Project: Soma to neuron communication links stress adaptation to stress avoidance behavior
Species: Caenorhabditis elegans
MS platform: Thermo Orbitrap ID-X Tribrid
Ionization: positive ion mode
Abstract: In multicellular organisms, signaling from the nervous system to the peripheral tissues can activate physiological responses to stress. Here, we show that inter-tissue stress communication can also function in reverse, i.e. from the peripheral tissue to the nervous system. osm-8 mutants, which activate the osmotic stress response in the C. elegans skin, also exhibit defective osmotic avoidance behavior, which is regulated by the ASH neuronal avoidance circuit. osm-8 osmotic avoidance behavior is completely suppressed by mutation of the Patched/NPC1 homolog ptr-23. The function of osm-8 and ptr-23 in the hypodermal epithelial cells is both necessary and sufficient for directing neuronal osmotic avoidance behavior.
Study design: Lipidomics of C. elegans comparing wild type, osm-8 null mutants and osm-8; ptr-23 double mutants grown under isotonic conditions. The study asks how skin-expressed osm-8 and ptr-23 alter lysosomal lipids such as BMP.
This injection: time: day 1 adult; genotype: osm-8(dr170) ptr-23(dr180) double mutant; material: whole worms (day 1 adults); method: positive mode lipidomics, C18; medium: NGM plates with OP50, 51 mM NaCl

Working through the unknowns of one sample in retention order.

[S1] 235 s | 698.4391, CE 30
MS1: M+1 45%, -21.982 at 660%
strong (>30%): 184.073
medium (5-30%): 88.112 [C5H14N+] 146.982 [C2H5NaO4P+] 515.372 [C32H51O5+] 639.347
weak (<5%): 86.096 [C5H12N+] 386.156 643.419 691.815
ID: Best ion formula, uncertain: C35H66NNaO9P+. This ion alone may not settle the call. (p = 0.69)

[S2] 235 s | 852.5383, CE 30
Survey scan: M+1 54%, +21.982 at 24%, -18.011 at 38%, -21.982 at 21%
strong (>30%): 184.073 [C5H15NO4P+]
ID: Best ion formula, uncertain: C46H79NO11P+. Class: Glycerophospholipids. (p = 0.81)

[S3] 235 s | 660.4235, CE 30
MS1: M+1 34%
strong (>30%): 184.073 [C5H15NO4P+]
medium (5-30%): 660.421 [C34H63NO9P+ (precursor)]
weak (<5%): 86.096
ID: Tentatively the lipid PS O-28:3 (C34H62NO9P, [M+H]+). This scan alone may not settle the call. (p = 0.67)
